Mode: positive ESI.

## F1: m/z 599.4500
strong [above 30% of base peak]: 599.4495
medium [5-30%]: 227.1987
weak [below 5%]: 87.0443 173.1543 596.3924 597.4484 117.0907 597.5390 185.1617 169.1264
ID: Tentative composition C32H64NaO8+. Another ion of the same compound would help confirm this. Elutes at 520 s.

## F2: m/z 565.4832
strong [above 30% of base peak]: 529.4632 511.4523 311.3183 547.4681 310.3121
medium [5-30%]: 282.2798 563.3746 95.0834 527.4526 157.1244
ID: Composition C35H65O5+; not identified further. Elutes at 534 s.

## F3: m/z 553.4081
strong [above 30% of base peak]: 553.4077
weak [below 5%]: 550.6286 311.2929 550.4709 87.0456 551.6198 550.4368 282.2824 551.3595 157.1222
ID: Tentative composition C30H58NaO7+. This scan alone may not settle the call. Elutes at 528 s.

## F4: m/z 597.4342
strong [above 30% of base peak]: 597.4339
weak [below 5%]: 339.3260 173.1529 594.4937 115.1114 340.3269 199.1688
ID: Tentative composition C32H62NaO8+. Another ion of the same compound would help confirm this. Elutes at 525 s.
Annotated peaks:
  597.4339 C32H62NaO8+ (precursor)
  339.3260 C22H43O2+
  199.1688 C12H23O2+
  173.1529 C10H21O2+
  115.1114 C7H15O+

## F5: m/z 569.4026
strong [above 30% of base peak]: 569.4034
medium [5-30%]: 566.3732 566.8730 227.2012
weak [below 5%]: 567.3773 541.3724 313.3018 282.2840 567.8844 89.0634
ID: Tentative composition C30H58NaO8+. This scan alone may not settle the call. Elutes at 521 s.

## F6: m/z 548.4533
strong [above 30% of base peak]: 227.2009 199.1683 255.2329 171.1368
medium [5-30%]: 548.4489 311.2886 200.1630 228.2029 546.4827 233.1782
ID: C30H62NO7+; most likely C30H58O7 as [M+NH4]+. No structure assigned. Elutes at 529 s.
Candidates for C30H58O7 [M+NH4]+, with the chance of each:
  CCCCCCCCCCCC(=O)OCCOCCOCCOCCOC(=O)CCCCCCCCC: 55%
  something else: 45%
Annotated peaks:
  548.4489 C30H62NO7+ (precursor)
  255.2329 C16H31O2+
  227.2009 C14H27O2+
  200.1630 C11H22NO2+
  199.1683 C12H23O2+
  171.1368 C10H19O2+

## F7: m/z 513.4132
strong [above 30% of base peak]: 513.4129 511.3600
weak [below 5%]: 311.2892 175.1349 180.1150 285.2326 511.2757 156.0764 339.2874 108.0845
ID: Tentative composition C28H58NaO6+. Another ion of the same compound would help confirm this. Elutes at 513 s.

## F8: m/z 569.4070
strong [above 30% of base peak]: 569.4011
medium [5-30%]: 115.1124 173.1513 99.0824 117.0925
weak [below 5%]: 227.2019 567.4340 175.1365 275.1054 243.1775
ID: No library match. No confident formula. Low-mass fragments fit 115.1124 C7H15O+. Elutes at 513 s.

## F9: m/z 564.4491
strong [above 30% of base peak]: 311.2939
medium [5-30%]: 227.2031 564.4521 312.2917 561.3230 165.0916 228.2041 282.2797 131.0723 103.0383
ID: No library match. No confident formula. Low-mass fragments fit 165.0916 C10H13O2+, 103.0383 C4H7O3+. Elutes at 519 s.

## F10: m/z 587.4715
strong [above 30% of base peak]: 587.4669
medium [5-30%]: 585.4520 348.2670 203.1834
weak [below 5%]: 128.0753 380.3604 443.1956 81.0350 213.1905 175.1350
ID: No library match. No confident formula. Elutes at 537 s.

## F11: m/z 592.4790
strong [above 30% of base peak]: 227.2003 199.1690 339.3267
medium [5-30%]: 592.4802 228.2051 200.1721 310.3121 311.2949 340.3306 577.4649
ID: Tentative composition C32H66NO8+. Another ion of the same compound would help confirm this. Elutes at 524 s.
Annotated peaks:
  592.4802 C32H66NO8+ (precursor)
  339.3267 C22H43O2+
  311.2949 C20H39O2+
  227.2003 C14H27O2+
  199.1690 C12H23O2+

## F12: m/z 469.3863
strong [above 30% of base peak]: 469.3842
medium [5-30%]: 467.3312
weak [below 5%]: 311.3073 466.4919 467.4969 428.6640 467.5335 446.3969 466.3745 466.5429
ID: Tentative composition C26H54NaO5+. Another ion of the same compound would help confirm this. Elutes at 514 s.

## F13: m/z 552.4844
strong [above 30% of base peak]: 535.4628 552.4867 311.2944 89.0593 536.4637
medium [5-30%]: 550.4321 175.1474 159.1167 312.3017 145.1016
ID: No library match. No confident formula. Low-mass fragments fit 159.1167 C12H15+, 145.1016 C11H13+, 89.0593 C4H9O2+. Possible markers: 89.0593 (polyethylene glycol unit). Elutes at 514 s.

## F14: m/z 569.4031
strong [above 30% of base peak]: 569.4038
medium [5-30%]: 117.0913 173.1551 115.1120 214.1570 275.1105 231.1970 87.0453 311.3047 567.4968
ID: Tentative composition C30H58NaO8+. This scan alone may not settle the call. Elutes at 514 s.

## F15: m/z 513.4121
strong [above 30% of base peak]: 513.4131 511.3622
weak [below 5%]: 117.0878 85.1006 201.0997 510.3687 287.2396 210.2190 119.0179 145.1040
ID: Tentative composition C28H58NaO6+. Another ion of the same compound would help confirm this. Elutes at 515 s.

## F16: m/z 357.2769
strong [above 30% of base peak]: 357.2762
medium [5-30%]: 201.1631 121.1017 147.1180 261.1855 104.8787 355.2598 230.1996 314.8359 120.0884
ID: Composition C24H37O2+; not identified further. This scan alone may not settle the call. Elutes at 527 s.

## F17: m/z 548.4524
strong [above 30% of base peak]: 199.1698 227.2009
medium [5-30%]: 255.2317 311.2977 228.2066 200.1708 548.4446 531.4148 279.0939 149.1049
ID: [M+NH4]+ of C30H58O7; a weak lead is CCCCCCCCCCCC(=O)OCCOCCOCCOCCOC(=O)CCCCCCCCC or something close to it. Likely class: Fatty Acyls. Elutes at 529 s.
Candidates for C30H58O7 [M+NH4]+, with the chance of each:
  CCCCCCCCCCCC(=O)OCCOCCOCCOCCOC(=O)CCCCCCCCC: 65%
  something else: 35%
Annotated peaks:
  548.4446 C30H62NO7+ (precursor)
  255.2317 C16H31O2+
  227.2009 C14H27O2+
  199.1698 C12H23O2+

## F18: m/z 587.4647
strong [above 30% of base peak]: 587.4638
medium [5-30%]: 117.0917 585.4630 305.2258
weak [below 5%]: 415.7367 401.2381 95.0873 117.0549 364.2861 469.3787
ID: Composition C35H64NaO5+; not identified further. Another ion of the same compound would help confirm this. Elutes at 536 s.

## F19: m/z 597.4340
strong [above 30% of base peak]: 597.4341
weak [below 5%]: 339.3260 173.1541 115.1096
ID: Tentative composition C32H62NaO8+. Another ion of the same compound would help confirm this. Elutes at 526 s.
Annotated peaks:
  597.4341 C32H62NaO8+ (precursor)
  339.3260 C22H43O2+
  173.1541 C10H21O2+

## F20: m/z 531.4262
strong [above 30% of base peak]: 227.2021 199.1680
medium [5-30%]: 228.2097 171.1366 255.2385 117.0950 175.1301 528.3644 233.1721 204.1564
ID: Tentative composition C30H59O7+. Elutes at 529 s.

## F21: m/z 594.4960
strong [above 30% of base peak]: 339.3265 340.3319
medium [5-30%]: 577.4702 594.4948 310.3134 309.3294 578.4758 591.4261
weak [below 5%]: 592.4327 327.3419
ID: C32H68NO8+; most likely C32H64O8 as [M+NH4]+. No structure assigned. Much of the strong signal is not assigned to this ion. Elutes at 522 s.

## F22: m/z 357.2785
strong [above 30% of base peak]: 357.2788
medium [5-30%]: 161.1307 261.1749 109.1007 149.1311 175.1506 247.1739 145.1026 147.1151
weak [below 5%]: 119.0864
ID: Composition C24H37O2+; not identified further. Elutes at 537 s.

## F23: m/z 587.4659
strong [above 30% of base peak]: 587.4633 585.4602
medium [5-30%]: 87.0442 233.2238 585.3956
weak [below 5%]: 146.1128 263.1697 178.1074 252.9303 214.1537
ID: Tentative composition C35H64NaO5+. Another ion of the same compound would help confirm this. Elutes at 538 s.

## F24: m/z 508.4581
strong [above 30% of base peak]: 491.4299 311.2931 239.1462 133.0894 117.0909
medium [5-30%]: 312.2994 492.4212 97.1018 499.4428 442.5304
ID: C28H62NO6+; most likely C28H58O6 as [M+NH4]+. No structure assigned. Elutes at 513 s.

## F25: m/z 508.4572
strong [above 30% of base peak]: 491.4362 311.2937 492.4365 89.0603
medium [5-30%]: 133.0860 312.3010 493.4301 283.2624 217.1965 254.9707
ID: Composition C28H62NO6+; not identified further. This scan alone may not settle the call. Elutes at 514 s.

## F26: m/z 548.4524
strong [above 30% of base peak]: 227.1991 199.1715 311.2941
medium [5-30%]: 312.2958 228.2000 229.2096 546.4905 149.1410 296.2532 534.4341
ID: Tentative composition C30H62NO7+. Elutes at 528 s.

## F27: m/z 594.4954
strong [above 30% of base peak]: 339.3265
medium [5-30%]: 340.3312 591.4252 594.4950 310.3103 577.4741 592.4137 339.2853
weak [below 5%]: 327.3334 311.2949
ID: C32H68NO8+; most likely C32H64O8 as [M+NH4]+. No structure assigned. Much of the strong signal is not assigned to this ion. Elutes at 521 s.

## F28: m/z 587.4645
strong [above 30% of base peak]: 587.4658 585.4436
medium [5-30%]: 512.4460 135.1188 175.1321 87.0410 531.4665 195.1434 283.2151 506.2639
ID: Composition C35H64NaO5+; not identified further. Another ion of the same compound would help confirm this. Elutes at 534 s.

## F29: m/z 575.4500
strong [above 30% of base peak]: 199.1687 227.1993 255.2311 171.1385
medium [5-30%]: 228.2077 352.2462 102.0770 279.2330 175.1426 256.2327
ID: Tentative composition C32H63O8+. Elutes at 527 s.
Candidates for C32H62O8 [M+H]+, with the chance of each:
  CCCCCCCCCCCCCC(=O)OCCOCCOCCOCCOCCOC(=O)CCCCCCC (in silico): 16%
  something else: 84%
Annotated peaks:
  279.2330 C18H31O2+
  255.2311 C16H31O2+
  227.1993 C14H27O2+
  199.1687 C12H23O2+
  171.1385 C10H19O2+

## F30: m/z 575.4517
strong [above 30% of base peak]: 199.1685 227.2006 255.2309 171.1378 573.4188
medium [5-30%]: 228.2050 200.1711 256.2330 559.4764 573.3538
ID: Tentative composition C32H63O8+. This scan alone may not settle the call. Elutes at 526 s.
Annotated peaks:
  255.2309 C16H31O2+
  227.2006 C14H27O2+
  199.1685 C12H23O2+
  171.1378 C10H19O2+

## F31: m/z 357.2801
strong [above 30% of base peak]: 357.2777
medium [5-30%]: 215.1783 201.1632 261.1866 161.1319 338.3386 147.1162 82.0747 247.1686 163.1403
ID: Composition C24H37O2+; not identified further. This scan alone may not settle the call. Elutes at 526 s.

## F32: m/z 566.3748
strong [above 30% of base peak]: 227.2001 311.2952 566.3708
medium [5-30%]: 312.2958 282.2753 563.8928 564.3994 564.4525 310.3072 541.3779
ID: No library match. No confident formula. Elutes at 521 s.

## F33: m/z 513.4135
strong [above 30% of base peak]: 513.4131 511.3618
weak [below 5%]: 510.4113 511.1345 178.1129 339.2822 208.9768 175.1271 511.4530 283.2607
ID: Tentative composition C28H58NaO6+. Another ion of the same compound would help confirm this. Elutes at 514 s.

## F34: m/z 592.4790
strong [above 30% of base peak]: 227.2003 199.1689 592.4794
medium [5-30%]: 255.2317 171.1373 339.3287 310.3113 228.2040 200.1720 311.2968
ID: Tentative composition C32H66NO8+. Another ion of the same compound would help confirm this. Elutes at 525 s.
Annotated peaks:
  592.4794 C32H66NO8+ (precursor)
  310.3113 C20H40NO+
  255.2317 C16H31O2+
  227.2003 C14H27O2+
  199.1689 C12H23O2+
  171.1373 C10H19O2+

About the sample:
Organism or sample type: Homo sapiens
MS platform: maXis impact HD
Extract: 90% ethanol-water
Method: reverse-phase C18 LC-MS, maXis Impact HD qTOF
Material: stool (fecal swab)
Dataset: American Gut Phase 1 - Metabolomics
Keywords: human, stool, fecal, metabolome
